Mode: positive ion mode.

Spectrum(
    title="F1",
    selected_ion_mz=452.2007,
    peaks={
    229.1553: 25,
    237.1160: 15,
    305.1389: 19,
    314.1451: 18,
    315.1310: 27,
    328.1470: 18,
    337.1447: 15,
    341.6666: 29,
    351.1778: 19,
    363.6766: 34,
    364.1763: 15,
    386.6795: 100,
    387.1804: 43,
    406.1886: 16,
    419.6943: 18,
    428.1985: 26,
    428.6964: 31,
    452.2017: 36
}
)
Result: No confident formula. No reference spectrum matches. tR 242 s.

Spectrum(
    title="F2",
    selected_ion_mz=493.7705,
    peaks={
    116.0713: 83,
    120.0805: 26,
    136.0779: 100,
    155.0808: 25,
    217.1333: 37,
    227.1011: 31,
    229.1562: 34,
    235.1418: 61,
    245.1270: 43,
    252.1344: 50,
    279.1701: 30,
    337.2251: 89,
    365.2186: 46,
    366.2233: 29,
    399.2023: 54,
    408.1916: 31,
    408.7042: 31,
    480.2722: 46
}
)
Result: Small ions: 120.0805 C8H10N+, 116.0713 C5H10NO2+. Often a marker: 120.0805 (phenylalanine immonium); isomers are possible. No confident formula. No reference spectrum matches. tR 260 s.

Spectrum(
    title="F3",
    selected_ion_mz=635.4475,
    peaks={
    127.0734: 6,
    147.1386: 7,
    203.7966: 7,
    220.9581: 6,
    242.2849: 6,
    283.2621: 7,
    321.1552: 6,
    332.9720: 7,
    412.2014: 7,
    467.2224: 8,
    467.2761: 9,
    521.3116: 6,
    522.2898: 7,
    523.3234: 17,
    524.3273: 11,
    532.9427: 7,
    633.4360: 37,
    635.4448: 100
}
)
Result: Small ions: 147.1386 C8H19O2+. No confident formula. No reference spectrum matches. tR 656 s.

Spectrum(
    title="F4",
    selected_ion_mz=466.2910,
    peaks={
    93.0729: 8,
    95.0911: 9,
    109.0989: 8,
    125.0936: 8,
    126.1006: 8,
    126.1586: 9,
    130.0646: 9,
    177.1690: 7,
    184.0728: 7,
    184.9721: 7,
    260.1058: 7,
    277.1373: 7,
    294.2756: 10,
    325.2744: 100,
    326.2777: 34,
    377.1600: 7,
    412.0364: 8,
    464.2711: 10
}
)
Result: Tentative composition C22H45NO7P+. (p = 0.74). tR 389 s.
Peak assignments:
  130.0646 C9H8N+
  184.0728 C5H15NO4P+
  294.2756 C19H36NO+ (loss of C3H9O6P)
  325.2744 C20H37O3+ (loss of C2H8NO4P)

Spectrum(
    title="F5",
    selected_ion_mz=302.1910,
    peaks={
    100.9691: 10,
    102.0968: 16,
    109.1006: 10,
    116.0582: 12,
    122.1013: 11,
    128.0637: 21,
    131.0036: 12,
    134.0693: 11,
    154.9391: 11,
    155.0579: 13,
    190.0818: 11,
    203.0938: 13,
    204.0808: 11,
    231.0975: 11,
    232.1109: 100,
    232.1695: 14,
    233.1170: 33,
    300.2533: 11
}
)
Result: Small ions: 109.1006 C8H13+. No confident formula. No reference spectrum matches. tR 331 s.

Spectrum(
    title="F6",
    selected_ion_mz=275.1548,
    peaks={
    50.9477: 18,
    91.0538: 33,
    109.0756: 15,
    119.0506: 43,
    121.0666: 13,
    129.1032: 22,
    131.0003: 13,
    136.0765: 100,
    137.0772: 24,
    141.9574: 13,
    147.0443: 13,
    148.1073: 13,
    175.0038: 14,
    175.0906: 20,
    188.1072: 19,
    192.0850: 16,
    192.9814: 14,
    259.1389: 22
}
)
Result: Small ions: 109.0756 C6H9N2+, 91.0538 C7H7+. Often a marker: 91.0538 (benzyl or tropylium); isomers are possible. No confident formula. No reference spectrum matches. tR 104 s.

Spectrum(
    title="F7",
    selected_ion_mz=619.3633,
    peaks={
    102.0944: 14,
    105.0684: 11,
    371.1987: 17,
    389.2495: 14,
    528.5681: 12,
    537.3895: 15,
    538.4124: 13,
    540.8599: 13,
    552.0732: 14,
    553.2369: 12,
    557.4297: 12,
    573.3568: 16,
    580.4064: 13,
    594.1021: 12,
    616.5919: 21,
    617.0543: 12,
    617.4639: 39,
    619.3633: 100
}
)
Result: Mass differences fit CH2O2 to 573.3568. No confident formula. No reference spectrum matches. tR 774 s.

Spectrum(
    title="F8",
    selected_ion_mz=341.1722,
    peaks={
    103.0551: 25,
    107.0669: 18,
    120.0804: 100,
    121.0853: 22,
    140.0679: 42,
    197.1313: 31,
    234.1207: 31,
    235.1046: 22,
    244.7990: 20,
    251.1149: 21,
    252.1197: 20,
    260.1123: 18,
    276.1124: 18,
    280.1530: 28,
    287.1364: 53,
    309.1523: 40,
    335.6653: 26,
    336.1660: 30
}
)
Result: Small ions: 120.0804 C8H10N+, 103.0551 C8H7+. Often a marker: 120.0804 (phenylalanine immonium); isomers are possible. No confident formula. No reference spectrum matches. tR 250 s.

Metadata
Organism or sample type: Pseudomonas aeruginosa
MS platform: maXis
Preparation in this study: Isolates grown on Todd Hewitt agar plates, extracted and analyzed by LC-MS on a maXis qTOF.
Medium: Todd Hewitt agar
Material: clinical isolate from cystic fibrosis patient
Title: CF Strains Todd Hewitt Agar
